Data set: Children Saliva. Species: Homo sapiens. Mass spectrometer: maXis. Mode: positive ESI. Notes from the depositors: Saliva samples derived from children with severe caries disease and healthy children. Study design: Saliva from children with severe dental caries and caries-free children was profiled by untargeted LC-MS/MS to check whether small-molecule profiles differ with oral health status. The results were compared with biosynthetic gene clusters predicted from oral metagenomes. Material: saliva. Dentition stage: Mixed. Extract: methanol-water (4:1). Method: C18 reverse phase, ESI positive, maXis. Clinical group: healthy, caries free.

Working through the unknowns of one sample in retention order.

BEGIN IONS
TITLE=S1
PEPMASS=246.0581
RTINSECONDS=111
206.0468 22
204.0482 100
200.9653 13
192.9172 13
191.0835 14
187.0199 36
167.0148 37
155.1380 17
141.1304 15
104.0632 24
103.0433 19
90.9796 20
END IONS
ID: Precursor loses C2H2O to 204.0482. Tentative formulas, best first: C13H12NO2S+ (score 0.26, explains 37%).

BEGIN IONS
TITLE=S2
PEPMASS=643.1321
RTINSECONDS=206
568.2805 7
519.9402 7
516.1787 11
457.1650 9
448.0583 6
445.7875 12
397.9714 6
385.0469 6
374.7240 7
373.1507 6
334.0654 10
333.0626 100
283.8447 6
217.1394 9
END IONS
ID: Tentative composition C24H28N8NaO8S2+. This scan alone may not settle the call.

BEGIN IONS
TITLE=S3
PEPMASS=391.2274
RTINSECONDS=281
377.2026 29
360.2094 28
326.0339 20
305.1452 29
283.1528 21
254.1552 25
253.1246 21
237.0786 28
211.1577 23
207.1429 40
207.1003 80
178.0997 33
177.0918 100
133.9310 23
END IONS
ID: Tentative composition C15H31N6O6+. This scan alone may not settle the call.
Peak formulas, by exact mass: 360.2094 = C14H28N6O5+•; 305.1452 = C11H21N4O6+; 283.1528 = C13H21N3O4+•; 253.1246 = C6H17N6O5+; 178.0997 = C11H14O2+•; 177.0918 = C11H13O2+
Candidates for C15H30N6O6 [M+H]+, with the chance of each: Hexa(methoxymethyl)melamine, COCN(COC)c1nc(N(COC)COC)nc(N(COC)COC)n1 0.25; other 0.75

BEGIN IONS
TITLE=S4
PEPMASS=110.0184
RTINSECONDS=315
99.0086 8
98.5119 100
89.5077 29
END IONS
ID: Reads as magnesium adduct ion (MgC2H7O2Na+). This scan alone may not settle the call.

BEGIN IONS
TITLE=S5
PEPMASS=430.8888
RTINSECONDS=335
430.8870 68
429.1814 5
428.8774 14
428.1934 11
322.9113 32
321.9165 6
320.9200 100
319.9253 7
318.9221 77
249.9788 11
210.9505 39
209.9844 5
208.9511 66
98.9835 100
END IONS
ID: Likely inorganic or metal-containing ion.

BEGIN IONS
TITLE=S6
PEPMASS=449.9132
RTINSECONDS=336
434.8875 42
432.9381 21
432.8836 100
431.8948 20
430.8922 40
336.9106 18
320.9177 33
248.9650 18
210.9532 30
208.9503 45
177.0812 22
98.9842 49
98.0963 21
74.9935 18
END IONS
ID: Precursor loses NH3 to 432.8836. Fragments with one fitting formula: 98.0963 C6H12N+.

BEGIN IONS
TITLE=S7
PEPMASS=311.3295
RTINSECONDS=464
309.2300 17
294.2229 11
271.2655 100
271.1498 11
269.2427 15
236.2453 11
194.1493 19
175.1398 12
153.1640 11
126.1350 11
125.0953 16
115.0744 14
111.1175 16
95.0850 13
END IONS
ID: Fragments with one fitting formula: 153.1640 C11H21+, 111.1175 C8H15+, 95.0850 C7H11+.

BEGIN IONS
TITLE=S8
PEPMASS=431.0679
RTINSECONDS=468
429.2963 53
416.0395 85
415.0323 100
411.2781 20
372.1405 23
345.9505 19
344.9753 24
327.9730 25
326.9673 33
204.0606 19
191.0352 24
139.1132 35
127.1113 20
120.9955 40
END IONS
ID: Not annotated.

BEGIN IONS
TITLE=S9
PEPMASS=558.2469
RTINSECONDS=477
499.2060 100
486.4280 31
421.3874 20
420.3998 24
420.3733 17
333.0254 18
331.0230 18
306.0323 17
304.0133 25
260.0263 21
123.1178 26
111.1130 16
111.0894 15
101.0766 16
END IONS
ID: Fragments with one fitting formula: 123.1178 C9H15+.

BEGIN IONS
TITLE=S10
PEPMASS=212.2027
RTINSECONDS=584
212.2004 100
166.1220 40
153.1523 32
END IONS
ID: Tentative composition C13H26NO+. This scan alone may not settle the call.
